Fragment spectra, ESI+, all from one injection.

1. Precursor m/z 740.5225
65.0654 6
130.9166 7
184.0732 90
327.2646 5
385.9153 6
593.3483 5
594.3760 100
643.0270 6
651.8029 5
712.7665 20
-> Tentative composition C41H75NO8P+. Some main peaks are unassigned, so the spectrum may be mixed. It comes off at 6.7 min.

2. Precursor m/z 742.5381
64.9045 3
90.8914 3
101.9664 3
184.0727 3
244.0504 3
465.3932 100 C29H53O4+
528.7759 13
546.7895 23
586.2876 3
712.8784 9
-> Tentative composition C41H77NO8P+. This scan alone may not settle the call. It comes off at 6.9 min.

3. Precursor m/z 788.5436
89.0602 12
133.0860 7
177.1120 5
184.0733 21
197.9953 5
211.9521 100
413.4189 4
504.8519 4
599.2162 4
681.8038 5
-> Tentative composition C42H79NO10P+. Some main peaks are unassigned, so the spectrum may be mixed. It comes off at 6.9 min.

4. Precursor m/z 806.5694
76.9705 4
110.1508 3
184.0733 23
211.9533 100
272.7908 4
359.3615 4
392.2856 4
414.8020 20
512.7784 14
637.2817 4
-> Tentative composition C46H81NO8P+. Some main peaks are unassigned, so the spectrum may be mixed. It comes off at 7.0 min.

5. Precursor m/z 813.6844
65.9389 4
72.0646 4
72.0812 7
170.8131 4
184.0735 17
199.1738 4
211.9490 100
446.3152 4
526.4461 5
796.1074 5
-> Tentative composition C47H94N2O6P+. Some main peaks are unassigned, so the spectrum may be mixed. It comes off at 7.1 min.

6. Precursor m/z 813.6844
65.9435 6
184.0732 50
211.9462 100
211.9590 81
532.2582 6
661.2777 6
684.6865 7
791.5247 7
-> Tentative composition C47H94N2O6P+. This scan alone may not settle the call. Some main peaks are unassigned, so the spectrum may be mixed. It comes off at 7.5 min.

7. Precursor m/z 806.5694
184.0728 11 C5H15NO4P+
211.9470 47
211.9599 100
213.8565 5
343.6750 6
361.2723 5
414.8021 24
440.8632 5
461.9618 5
621.0148 6
-> C46H81NO8P+; most likely C46H80NO8P as [M+H]+. No structure assigned. Likely class: Glycerophospholipids. It comes off at 7.6 min.

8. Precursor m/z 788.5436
67.9263 6
119.0097 5
184.0732 100 C5H15NO4P+
185.1059 5
213.7958 5
247.8244 5
273.9764 5
343.2460 5
379.3611 5
713.1722 22
-> C42H79NO10P+; most likely C42H78NO10P as [M+H]+. No structure assigned. Likely class: Glycerophospholipids. It comes off at 7.9 min.

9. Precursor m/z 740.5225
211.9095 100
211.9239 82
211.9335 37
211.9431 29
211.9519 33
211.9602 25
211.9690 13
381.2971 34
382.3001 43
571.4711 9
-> Tentative composition C41H75NO8P+. Some main peaks are unassigned, so the spectrum may be mixed. It comes off at 7.9 min.

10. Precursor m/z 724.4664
211.9174 3
264.2684 81 C18H34N+
282.2791 4
434.4350 5 C29H56NO+
446.4353 39 C30H56NO+
448.4508 6 C30H58NO+
464.4460 66 C30H58NO2+
626.4985 100 C36H68NO7+ (loss of H2O4S)
-> Probably SHexCer 30:1;O2, C36H69NO11S, as [M+H]+. It comes off at 8.0 min.

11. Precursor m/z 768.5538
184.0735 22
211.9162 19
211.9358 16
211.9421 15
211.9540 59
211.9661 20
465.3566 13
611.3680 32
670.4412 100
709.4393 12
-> Tentative composition C43H79NO8P+. This scan alone may not settle the call. It comes off at 8.2 min.

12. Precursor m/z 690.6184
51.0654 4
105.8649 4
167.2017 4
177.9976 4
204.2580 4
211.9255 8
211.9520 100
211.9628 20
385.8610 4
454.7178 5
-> Likely inorganic or metal-containing ion. It comes off at 8.3 min.

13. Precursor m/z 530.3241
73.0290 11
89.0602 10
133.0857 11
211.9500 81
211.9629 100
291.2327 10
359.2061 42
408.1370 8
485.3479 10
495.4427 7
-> Low-mass fragments fit 133.0857 C6H13O3+, 89.0602 C4H9O2+. It comes off at 8.4 min.

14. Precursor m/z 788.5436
172.8845 3
184.0733 100 C5H15NO4P+
200.1525 3
211.9114 12
211.9351 13
211.9423 17
211.9528 57
415.4008 3
560.0786 3
728.5187 16
-> C42H79NO10P+; most likely C42H78NO10P as [M+H]+. No structure assigned. Likely class: Glycerophospholipids. It comes off at 8.6 min.

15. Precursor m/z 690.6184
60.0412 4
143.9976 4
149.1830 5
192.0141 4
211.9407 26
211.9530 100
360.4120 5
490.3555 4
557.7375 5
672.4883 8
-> Likely inorganic or metal-containing ion. This scan alone may not settle the call. It comes off at 8.9 min.

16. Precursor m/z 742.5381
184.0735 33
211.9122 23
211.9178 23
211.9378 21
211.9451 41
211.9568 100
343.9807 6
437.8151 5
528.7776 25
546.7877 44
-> Tentative composition C41H77NO8P+. This scan alone may not settle the call. Some main peaks are unassigned, so the spectrum may be mixed. It comes off at 9.2 min.

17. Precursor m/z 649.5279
83.0859 4
97.1015 4 C7H13+
111.1169 4
135.1171 3
184.0733 42 C5H15NO4P+
185.0770 3
303.3042 8 C22H39+
312.3259 100 C20H42NO+
321.3149 15 C22H41O+
338.3416 38 C22H44NO+
-> C35H74N2O6P+; most likely C35H73N2O6P as [M+H]+. No structure assigned. It comes off at 9.3 min.

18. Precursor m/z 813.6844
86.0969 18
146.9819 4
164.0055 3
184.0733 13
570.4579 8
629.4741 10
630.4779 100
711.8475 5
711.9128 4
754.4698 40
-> Tentative composition C47H94N2O6P+. It comes off at 9.4 min.

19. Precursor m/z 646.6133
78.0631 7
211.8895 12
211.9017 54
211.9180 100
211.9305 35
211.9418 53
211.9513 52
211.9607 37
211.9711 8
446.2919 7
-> Likely inorganic or metal-containing ion. It comes off at 9.4 min.

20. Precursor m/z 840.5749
102.0550 7 C4H8NO2+
184.0734 100 C5H15NO4P+
237.2248 6
509.3498 7
546.7890 46
644.7637 13
712.6223 21
819.6376 7
819.7338 6
840.5716 10 C46H83NO10P+ precursor
-> Tentative composition C46H83NO10P+. It comes off at 9.5 min.

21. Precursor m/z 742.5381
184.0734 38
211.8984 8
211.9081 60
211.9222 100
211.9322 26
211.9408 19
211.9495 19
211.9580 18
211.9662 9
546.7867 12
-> Composition C41H77NO8P+; not identified further. Some main peaks are unassigned, so the spectrum may be mixed. It comes off at 9.6 min.

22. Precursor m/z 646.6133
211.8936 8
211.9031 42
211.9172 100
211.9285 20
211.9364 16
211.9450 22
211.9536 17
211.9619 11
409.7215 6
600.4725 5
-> Likely inorganic or metal-containing ion. This scan alone may not settle the call. It comes off at 9.9 min.

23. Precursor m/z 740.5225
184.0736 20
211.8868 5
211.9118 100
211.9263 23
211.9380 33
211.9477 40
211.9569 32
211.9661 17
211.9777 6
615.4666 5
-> Tentative composition C41H75NO8P+. This scan alone may not settle the call. Some main peaks are unassigned, so the spectrum may be mixed. It comes off at 10.1 min.

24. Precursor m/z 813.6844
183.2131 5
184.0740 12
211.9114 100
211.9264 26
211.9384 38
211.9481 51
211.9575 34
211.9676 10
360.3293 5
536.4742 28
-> Tentative composition C47H94N2O6P+. This scan alone may not settle the call. Some main peaks are unassigned, so the spectrum may be mixed. It comes off at 10.1 min.

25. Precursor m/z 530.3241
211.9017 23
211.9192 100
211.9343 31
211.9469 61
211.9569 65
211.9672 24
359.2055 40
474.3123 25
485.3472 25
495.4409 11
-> No annotation. It comes off at 10.2 min.

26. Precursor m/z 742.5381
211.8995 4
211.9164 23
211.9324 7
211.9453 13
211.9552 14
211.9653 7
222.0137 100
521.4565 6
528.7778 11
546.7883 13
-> Tentative composition C41H77NO8P+. The call may need more than this one scan. It comes off at 10.3 min.

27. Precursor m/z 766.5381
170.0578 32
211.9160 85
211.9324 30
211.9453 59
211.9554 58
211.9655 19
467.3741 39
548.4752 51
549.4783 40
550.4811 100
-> Tentative composition C43H77NO8P+. It comes off at 10.5 min.

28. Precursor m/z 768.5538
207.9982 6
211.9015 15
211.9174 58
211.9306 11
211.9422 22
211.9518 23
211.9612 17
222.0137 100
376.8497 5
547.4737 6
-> Tentative composition C43H79NO8P+. It comes off at 10.7 min.

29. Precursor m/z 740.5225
57.9016 4
72.0812 5 C4H10N+
134.0120 3
170.0578 23 C4H13NO4P+
184.0735 10 C5H15NO4P+
469.3782 4
546.3149 3
571.4712 100 C37H63O4+ (loss of C4H12NO4P)
712.7519 15
740.5192 4 C41H75NO8P+ precursor
-> C41H75NO8P+; most likely C41H74NO8P as [M+H]+. No structure assigned. It comes off at 10.9 min.
Possible structures for C41H74NO8P [M+H]+ (probability): CCC=CCC=CCC=CCCCCCCCC(=O)OC(COC(=O)CCCCCCCC=CCCCCCC)COP(=O)(O)OCCN(C)C, p=0.05; CCC=CCC=CCC=CCCCCCCCC(=O)OCC(COP(=O)(O)OCCN(C)C)OC(=O)CCCCCCCC=CCCCCCC, p=0.05; something else, p=0.90

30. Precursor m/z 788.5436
67.9074 4
177.0784 3
184.0732 100 C5H15NO4P+
256.0972 3
289.8418 3
468.9532 4
713.1085 17
-> Tentative composition C42H79NO10P+. Likely class: Glycerophospholipids. It comes off at 10.9 min.

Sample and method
Source: Saccharomyces cerevisiae
MS platform: Q Exactive
Study design: Targeted lipidomics validation of LipidCreator transition lists in a yeast lipid matrix. Target lipids were spiked into Saccharomyces cerevisiae extract alongside decoy lipids to assess true and false identifications. No experimental group comparison is designed.
Method: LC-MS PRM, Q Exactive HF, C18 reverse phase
Material: yeast lipid extract spiked with target lipid standards
Dataset: MetaboLights MTBLS1376 - GNPS LipidCreator workbench to probe the lipidomic landscape - Targeted lipidomics analysis of S. cerevisiae to determine true and false identification
MassIVE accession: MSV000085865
